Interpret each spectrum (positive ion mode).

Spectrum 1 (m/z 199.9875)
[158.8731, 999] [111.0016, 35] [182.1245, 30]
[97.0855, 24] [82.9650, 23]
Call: Likely inorganic or metal-containing ion. A better scan would help confirm this. tR 32.2 min. CE 35.

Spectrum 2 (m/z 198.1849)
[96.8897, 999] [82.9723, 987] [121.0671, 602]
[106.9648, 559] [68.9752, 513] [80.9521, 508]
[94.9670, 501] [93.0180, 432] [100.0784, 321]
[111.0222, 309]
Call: Ion formula probably C12H24NO+. Much of the strong signal is not assigned to this ion. tR 32.3 min. CE 35.

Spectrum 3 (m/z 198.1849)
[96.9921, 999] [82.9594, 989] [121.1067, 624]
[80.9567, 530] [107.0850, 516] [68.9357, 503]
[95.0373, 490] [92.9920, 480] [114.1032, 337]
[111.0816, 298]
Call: Ion formula probably C12H24NO+. Much of the strong signal is not assigned to this ion. tR 32.3 min. CE 35.

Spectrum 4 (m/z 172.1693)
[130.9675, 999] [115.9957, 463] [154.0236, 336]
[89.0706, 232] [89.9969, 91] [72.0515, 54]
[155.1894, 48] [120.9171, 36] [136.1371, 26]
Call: Ion formula probably C10H22NO+. Much of the strong signal is not assigned to this ion. tR 32.4 min. CE 35.

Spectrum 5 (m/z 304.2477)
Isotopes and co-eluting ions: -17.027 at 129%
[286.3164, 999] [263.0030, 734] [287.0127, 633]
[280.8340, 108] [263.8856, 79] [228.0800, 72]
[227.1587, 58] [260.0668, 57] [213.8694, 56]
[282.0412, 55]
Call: Ion formula probably C16H34NO4+. Another ion of the same compound would help confirm this. Much of the strong signal is not assigned to this ion. tR 32.5 min. CE 35.

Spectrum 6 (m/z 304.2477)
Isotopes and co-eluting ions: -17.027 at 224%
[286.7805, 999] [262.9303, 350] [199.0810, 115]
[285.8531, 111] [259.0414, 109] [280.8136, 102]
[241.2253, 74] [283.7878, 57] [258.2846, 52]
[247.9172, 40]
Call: Ion formula probably C16H34NO4+. Another ion of the same compound would help confirm this. Much of the strong signal is not assigned to this ion. tR 32.5 min. CE 35.

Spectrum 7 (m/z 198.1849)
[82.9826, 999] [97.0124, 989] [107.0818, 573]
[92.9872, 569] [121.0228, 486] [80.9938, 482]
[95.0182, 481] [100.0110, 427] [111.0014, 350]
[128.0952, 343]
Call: Ion formula probably C12H24NO+. Much of the strong signal is not assigned to this ion. tR 32.7 min. CE 35.

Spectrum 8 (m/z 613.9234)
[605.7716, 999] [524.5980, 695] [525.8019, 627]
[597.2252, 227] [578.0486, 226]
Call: Likely inorganic or metal-containing ion. tR 32.7 min. CE 35.

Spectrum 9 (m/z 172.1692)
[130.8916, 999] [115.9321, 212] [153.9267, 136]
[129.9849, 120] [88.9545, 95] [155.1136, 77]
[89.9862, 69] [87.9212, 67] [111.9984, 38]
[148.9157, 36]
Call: Ion formula probably C10H22NO+. Much of the strong signal is not assigned to this ion. tR 32.8 min. CE 35.

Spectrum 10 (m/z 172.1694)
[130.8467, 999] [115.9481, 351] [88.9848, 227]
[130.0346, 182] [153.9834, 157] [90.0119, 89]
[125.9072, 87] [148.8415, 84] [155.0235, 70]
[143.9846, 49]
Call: Ion formula probably C10H22NO+. Much of the strong signal is not assigned to this ion. tR 32.9 min. CE 35.

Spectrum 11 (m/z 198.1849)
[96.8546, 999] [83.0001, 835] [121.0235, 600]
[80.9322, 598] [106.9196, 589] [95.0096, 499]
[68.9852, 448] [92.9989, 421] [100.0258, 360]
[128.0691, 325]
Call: Ion formula probably C12H24NO+. A better scan would help confirm this. Much of the strong signal is not assigned to this ion. tR 33.0 min. CE 35.

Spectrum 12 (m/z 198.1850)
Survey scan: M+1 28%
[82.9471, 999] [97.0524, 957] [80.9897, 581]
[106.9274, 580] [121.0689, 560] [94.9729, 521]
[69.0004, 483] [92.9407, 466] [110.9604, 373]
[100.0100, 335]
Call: Ion formula probably C12H24NO+. A better scan would help confirm this. Much of the strong signal is not assigned to this ion. tR 33.1 min. CE 35.

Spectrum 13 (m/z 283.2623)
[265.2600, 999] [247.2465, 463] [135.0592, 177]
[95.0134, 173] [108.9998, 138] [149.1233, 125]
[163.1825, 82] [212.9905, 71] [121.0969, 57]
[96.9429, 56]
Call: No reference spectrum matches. No formula scored well. tR 33.1 min. CE 35.

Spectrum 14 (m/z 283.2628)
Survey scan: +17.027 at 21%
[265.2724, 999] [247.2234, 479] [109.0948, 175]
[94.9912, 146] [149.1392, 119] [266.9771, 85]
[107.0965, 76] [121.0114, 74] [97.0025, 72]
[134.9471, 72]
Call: Ion formula probably C18H35O2+. Much of the strong signal is not assigned to this ion. tR 33.2 min. CE 35.

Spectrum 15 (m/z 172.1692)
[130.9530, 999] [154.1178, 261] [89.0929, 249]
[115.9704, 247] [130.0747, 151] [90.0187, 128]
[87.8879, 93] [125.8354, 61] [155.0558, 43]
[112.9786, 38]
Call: Ion formula probably C10H22NO+. Much of the strong signal is not assigned to this ion. tR 33.3 min. CE 35.

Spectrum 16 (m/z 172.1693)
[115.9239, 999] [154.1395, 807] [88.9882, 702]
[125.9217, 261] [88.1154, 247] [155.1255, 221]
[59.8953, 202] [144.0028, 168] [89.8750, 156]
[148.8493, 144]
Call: Ion formula probably C10H22NO+. Much of the strong signal is not assigned to this ion. tR 33.3 min. CE 35.

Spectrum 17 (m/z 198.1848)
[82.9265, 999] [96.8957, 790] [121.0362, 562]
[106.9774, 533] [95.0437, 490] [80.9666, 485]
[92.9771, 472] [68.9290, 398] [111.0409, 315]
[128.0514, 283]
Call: Ion formula probably C12H24NO+. Much of the strong signal is not assigned to this ion. The spectrum may be mixed. tR 33.5 min. CE 35.

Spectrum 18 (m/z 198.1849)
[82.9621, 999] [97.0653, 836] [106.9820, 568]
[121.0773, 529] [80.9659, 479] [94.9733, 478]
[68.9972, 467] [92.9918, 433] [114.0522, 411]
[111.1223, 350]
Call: Ion formula probably C12H24NO+. Much of the strong signal is not assigned to this ion. tR 33.5 min. CE 35.

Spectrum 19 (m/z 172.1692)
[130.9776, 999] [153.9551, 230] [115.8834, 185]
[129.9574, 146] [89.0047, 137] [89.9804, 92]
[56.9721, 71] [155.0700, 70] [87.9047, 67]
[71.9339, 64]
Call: Ion formula probably C10H22NO+. Much of the strong signal is not assigned to this ion. tR 33.7 min. CE 35.

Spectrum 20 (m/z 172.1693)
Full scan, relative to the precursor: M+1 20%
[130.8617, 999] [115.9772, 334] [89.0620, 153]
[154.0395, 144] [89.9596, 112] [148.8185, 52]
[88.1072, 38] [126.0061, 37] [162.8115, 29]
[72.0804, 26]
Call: Ion formula probably C10H22NO+. A better scan would help confirm this. Much of the strong signal is not assigned to this ion. tR 33.7 min. CE 35.

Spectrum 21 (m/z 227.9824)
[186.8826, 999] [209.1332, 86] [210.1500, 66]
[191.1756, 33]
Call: Likely inorganic or metal-containing ion. tR 33.8 min. CE 35.

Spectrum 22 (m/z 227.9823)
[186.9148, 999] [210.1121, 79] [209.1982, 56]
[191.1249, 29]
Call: Likely inorganic or metal-containing ion. A better scan would help confirm this. tR 33.9 min. CE 35.

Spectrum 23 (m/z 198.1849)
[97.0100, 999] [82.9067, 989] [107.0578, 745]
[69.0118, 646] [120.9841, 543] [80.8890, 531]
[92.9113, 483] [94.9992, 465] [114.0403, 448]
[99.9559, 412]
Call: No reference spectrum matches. No formula scored well. tR 33.9 min. CE 35.

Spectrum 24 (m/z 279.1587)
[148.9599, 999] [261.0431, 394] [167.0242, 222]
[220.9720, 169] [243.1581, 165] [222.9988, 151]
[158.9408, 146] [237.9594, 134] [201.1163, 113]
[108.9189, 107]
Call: Ion formula probably C16H23O4+. Much of the strong signal is not assigned to this ion. tR 33.9 min. CE 35.

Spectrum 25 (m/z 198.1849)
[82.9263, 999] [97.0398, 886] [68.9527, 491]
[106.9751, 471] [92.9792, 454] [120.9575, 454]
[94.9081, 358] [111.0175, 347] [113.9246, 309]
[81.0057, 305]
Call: Ion formula probably C12H24NO+. Much of the strong signal is not assigned to this ion. tR 34.0 min. CE 35.

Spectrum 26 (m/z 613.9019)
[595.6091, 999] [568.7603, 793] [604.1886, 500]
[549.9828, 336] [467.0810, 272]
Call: Likely inorganic or metal-containing ion. The spectrum may be mixed. tR 34.0 min. CE 35.

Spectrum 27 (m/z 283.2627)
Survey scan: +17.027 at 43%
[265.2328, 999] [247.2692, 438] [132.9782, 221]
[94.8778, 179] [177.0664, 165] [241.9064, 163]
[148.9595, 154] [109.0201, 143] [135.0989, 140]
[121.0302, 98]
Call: Ion formula probably C18H35O2+. Much of the strong signal is not assigned to this ion. tR 34.0 min. CE 35.

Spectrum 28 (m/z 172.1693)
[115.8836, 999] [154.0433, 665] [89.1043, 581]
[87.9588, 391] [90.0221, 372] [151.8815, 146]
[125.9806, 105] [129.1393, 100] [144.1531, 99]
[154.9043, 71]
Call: Ion formula probably C10H22NO+. Much of the strong signal is not assigned to this ion. tR 34.1 min. CE 35.

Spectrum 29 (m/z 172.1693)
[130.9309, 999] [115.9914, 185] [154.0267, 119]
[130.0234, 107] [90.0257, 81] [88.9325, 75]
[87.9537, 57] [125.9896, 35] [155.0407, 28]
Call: Ion formula probably C10H22NO+. Much of the strong signal is not assigned to this ion. tR 34.1 min. CE 35.

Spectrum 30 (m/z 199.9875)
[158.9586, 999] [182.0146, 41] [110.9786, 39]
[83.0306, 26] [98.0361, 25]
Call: Likely inorganic or metal-containing ion. A better scan would help confirm this. The spectrum may be mixed. tR 34.2 min. CE 35.

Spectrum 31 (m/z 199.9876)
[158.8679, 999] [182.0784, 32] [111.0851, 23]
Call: Likely inorganic or metal-containing ion. tR 34.3 min. CE 35.

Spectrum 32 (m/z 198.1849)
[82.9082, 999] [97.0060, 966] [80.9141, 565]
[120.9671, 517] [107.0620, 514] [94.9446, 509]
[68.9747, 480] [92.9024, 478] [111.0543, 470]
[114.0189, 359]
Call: Ion formula probably C12H24NO+. Much of the strong signal is not assigned to this ion. tR 34.3 min. CE 35.

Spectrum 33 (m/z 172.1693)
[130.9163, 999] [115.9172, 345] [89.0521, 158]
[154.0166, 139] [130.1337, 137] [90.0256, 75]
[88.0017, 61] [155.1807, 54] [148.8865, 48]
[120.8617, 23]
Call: Ion formula probably C10H22NO+. Much of the strong signal is not assigned to this ion. The spectrum may be mixed. tR 34.5 min. CE 35.

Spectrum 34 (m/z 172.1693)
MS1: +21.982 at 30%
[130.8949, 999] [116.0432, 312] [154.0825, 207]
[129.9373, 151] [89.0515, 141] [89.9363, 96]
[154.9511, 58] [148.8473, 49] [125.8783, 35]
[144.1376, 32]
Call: Ion formula probably C10H22NO+. A better scan would help confirm this. Much of the strong signal is not assigned to this ion. tR 34.6 min. CE 35.

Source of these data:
MS platform: LTQ-FT (Thermo Fisher Scientific)
Sample: blank injection
Dataset: LC-MS analysis of parsley
